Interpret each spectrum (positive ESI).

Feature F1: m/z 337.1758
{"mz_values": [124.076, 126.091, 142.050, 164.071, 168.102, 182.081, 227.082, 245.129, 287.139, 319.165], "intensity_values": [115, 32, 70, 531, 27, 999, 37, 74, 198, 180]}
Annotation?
Tentative composition C17H25N2O5+. This scan alone may not settle the call. Retention 660 s.
Peak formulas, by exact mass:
- m/z 124.076 C7H10NO+
- m/z 142.050 C6H8NO3+
- m/z 164.071 C9H10NO2+
- m/z 182.081 C9H12NO3+
- m/z 245.129 C14H17N2O2+
- m/z 287.139 C16H19N2O3+
- m/z 319.165 C17H23N2O4+

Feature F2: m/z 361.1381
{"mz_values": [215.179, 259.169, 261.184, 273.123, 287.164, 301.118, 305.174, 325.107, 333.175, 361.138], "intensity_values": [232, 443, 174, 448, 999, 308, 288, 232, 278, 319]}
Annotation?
Tentative composition C18H21N2O6+. This scan alone may not settle the call. Some main peaks are unassigned, so the spectrum may be mixed. Retention 649 s.

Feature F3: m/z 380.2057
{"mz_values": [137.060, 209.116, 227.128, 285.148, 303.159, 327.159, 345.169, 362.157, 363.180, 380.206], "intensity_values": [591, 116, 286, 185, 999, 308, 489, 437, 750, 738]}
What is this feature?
Ion C20H30NO6+, likely [M+NH4]+ of C20H26O6; structure open. Retention 665 s.
Peak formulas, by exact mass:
- m/z 137.060 C8H9O2+
- m/z 227.128 C12H19O4+
- m/z 285.148 C18H21O3+
- m/z 303.159 C18H23O4+
- m/z 327.159 C20H23O4+
- m/z 345.169 C20H25O5+
- m/z 363.180 C20H27O6+
- m/z 380.206 precursor

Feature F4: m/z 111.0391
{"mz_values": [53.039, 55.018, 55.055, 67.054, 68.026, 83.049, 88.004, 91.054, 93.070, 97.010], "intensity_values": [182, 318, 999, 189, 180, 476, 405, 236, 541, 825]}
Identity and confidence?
Formula: undetermined. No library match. Retention 654 s.

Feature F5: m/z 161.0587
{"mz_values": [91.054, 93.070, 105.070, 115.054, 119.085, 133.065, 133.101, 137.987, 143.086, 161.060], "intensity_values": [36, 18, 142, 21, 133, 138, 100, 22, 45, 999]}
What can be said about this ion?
Ion formula C10H9O2+; adduct and structure open. Retention 648 s.

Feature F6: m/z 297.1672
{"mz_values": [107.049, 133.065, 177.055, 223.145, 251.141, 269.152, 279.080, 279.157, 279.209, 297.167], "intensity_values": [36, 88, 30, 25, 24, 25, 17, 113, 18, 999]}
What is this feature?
Mass differences fit H2O to 279.157. Formula: undetermined. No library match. Retention 670 s.

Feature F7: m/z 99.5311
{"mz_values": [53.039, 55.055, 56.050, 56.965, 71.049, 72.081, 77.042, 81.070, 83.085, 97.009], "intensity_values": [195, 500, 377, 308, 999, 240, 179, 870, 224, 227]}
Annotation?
Formula: undetermined. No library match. Retention 660 s.

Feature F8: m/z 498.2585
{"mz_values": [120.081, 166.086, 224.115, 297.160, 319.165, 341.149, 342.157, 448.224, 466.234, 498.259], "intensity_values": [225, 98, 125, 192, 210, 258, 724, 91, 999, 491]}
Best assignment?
Mass differences fit CH4O to 466.234. Low-mass fragments fit 166.086 C9H12NO2+, 120.081 C8H10N+. Commonly read as 120.081 (phenylalanine immonium), though other structures fit. Formula: undetermined. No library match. Retention 674 s.

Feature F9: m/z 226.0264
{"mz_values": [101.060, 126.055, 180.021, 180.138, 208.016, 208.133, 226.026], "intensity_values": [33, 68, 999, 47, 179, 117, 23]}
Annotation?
Ion C10H9ClNO3+, likely [M+H]+ of C10H8ClNO3; structure open. Retention 674 s.
Peak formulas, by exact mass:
- m/z 126.055 C6H8NO2+
- m/z 180.021 C9H7ClNO+
- m/z 208.016 C10H7ClNO2+
- m/z 226.026 precursor

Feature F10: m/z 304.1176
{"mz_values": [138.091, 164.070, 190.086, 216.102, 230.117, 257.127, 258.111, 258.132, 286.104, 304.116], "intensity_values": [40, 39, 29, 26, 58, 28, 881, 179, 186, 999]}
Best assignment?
Ion formula C16H18NO5+; adduct and structure open. Retention 655 s.

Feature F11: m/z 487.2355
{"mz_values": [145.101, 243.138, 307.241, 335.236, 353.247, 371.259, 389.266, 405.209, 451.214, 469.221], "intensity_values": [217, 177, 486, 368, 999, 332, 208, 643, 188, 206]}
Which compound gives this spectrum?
Ion C24H39O8S+, likely [M+H]+ of C24H38O8S; structure open. Retention 650 s.

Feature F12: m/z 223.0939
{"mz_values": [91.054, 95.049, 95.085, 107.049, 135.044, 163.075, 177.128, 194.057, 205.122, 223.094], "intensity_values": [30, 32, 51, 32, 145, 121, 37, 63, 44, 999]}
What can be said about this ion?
Tentative composition C10H16NaO4+. Retention 660 s.
Peak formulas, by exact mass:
- m/z 91.054 C7H7+
- m/z 95.049 C6H7O+
- m/z 95.085 C7H11+
- m/z 107.049 C7H7O+
- m/z 135.044 C8H7O2+
- m/z 163.075 C10H11O2+
- m/z 223.094 precursor

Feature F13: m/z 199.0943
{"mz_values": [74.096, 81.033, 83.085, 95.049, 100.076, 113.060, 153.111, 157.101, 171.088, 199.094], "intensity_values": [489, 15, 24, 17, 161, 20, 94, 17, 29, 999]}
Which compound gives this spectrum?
Formula: undetermined. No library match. Retention 651 s.

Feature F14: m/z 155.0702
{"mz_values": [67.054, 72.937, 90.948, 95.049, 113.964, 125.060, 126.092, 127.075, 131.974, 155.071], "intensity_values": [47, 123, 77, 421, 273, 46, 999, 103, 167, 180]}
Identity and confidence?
Ion formula C8H11O3+; adduct and structure open. This scan alone may not settle the call. Some main peaks are unassigned, so the spectrum may be mixed. Retention 676 s.

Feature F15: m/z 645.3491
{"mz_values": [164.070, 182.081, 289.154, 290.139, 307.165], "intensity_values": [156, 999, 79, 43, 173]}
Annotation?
Candidate ion formulas, none certain: C33H49N4O9+ (score 0.18, explains 100%). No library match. Retention 674 s.

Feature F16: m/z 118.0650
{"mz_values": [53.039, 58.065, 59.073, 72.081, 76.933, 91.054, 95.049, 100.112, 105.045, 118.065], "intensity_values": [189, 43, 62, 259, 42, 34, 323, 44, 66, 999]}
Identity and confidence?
Ion formula C8H8N+; adduct and structure open. Retention 671 s.

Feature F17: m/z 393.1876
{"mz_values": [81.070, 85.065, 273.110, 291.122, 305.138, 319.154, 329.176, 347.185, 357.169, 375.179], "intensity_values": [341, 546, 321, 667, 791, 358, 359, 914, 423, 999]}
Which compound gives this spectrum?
Low-mass fragments fit 85.065 C5H9O+, 81.070 C6H9+. Formula: undetermined. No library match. Retention 672 s.

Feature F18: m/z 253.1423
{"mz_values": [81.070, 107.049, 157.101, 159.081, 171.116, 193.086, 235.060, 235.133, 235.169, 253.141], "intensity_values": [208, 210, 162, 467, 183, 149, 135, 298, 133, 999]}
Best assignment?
Mass differences fit H2O to 235.133. Candidate ion formulas, none certain: C14H21O4+ (score 0.87, explains 86%). The first would be C14H20O4 as [M+H]+. Under C14H21O4+: peaks explained: 235.133 C14H19O3+, 193.086 C11H13O3+, 171.116 C13H15+, 159.081 C11H11O+, 157.101 C12H13+, 107.049 C7H7O+, 81.070 C6H9+. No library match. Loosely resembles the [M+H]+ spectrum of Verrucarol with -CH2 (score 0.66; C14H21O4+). Retention 648 s.

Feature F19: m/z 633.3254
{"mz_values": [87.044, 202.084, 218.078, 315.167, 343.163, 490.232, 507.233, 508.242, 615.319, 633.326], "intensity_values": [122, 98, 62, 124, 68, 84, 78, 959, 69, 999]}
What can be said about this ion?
Ion C33H46N4NaO7+, likely [M+Na]+ of C33H46N4O7; structure open. Likely class: Tetrapyrroles and derivatives. This ion alone may not settle the call. Retention 665 s.
Peak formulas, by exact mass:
- m/z 87.044 C4H7O2+
- m/z 202.084 C10H13NNaO2+
- m/z 218.078 C10H13NNaO3+
- m/z 315.167 C16H24N2NaO3+
- m/z 343.163 C17H24N2NaO4+
- m/z 508.242 C26H35N3NaO6+
- m/z 633.326 precursor

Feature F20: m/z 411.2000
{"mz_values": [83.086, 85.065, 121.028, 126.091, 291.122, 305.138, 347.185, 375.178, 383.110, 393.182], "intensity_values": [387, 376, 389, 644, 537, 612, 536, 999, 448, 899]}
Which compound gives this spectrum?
Mass differences fit CH2O2 + H2O to 347.185. Low-mass fragments fit 126.091 C7H12NO+, 85.065 C5H9O+, 83.086 C6H11+. Formula: undetermined. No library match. Retention 671 s.

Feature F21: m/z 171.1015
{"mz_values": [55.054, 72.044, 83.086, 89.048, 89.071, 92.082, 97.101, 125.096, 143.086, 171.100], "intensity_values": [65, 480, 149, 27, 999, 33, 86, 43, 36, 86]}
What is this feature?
Ion formula C9H15O3+; adduct and structure open. Retention 670 s.

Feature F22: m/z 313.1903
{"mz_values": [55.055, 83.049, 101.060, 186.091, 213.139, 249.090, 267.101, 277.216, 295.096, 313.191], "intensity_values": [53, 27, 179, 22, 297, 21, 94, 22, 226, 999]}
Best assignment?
Low-mass fragments fit 101.060 C5H9O2+, 83.049 C5H7O+, 55.055 C4H7+. Formula: undetermined. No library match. Retention 670 s.

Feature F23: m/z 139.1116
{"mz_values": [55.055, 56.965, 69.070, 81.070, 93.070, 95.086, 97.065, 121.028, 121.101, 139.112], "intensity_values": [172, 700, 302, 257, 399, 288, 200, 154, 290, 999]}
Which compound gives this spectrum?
Ion formula C9H15O+; adduct and structure open. Retention 669 s.
Possible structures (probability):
- Trans,cis-2,6-Nonadienal, CCC=CCCC=CC=O as [M+H]+, p=0.10
- 4-Hydroxynonenal, CCCCCC(O)C=CC=O as [M+H-H2O]+, p=0.05
- 2-prop-2-enylcyclohexan-1-one, C=CCC1CCCCC1=O as [M+H]+, p=0.03
- not listed, p=0.82
Peak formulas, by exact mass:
- m/z 55.055 C4H7+
- m/z 69.070 C5H9+
- m/z 81.070 C6H9+
- m/z 93.070 C7H9+
- m/z 95.086 C7H11+
- m/z 97.065 C6H9O+
- m/z 121.101 C9H13+
- m/z 139.112 precursor

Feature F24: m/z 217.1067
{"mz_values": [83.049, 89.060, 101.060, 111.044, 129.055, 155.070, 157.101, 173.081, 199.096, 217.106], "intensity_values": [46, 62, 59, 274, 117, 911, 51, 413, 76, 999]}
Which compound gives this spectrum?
[M+H]+ of C10H16O5; a weak lead is Lactone G (AA-DEG), O=C1CCCCC(=O)OCCOCCO1 or something close to it. Retention 658 s.
Possible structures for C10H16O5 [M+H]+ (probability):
- Lactone G (AA-DEG), O=C1CCCCC(=O)OCCOCCO1, p=0.34
- not listed, p=0.66
Peak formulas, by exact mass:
- m/z 83.049 C5H7O+
- m/z 89.060 C4H9O2+
- m/z 101.060 C5H9O2+
- m/z 111.044 C6H7O2+
- m/z 129.055 C6H9O3+
- m/z 155.070 C8H11O3+
- m/z 173.081 C8H13O4+
- m/z 199.096 C10H15O4+
- m/z 217.106 precursor

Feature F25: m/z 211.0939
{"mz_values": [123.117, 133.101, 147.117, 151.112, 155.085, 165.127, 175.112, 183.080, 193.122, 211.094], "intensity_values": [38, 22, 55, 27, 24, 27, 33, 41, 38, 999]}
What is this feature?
Tentative composition C9H16NaO4+. Retention 666 s.

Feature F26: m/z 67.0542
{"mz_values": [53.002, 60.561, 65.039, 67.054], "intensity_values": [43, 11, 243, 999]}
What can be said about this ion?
Tentative composition C5H7+. May be an in-source fragment. Retention 667 s.

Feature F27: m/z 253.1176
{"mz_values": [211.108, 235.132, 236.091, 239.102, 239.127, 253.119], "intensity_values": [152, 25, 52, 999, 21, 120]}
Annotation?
Ion C12H17N2O4+, likely [M+H]+ of C12H16N2O4; structure open. Retention 658 s.
Peak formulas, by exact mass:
- m/z 211.108 C10H15N2O3+
- m/z 236.091 C12H14NO4+
- m/z 239.102 C11H15N2O4+
- m/z 253.119 precursor

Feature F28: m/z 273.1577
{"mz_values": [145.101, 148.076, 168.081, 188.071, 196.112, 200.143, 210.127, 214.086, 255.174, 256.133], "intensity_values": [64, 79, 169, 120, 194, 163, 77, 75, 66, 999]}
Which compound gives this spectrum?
Low-mass fragments fit 145.101 C11H13+. Formula: undetermined. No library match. Retention 650 s.

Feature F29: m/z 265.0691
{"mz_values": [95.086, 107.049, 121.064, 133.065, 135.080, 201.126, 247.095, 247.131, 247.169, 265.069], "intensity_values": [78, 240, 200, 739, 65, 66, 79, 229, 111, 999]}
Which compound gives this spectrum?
Low-mass fragments fit 135.080 C9H11O+, 121.064 C8H9O+, 107.049 C7H7O+, 95.086 C7H11+. Formula: undetermined. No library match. Retention 666 s.

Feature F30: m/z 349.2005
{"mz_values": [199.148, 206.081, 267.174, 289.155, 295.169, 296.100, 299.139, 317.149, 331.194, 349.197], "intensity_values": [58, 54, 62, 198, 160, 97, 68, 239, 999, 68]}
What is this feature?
Ion C20H29O5+, likely [M+H]+ of C20H28O5; structure open. Retention 665 s.

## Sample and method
Organism: Homo sapiens
Preparation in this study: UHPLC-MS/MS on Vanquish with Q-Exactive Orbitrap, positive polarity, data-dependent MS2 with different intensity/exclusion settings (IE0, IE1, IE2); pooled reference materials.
Sample metadata: method: LC-MS/MS positive, data-dependent MS2 setting IE1; material: stool; extract: lyophilized; treatment: vegan diet
Project: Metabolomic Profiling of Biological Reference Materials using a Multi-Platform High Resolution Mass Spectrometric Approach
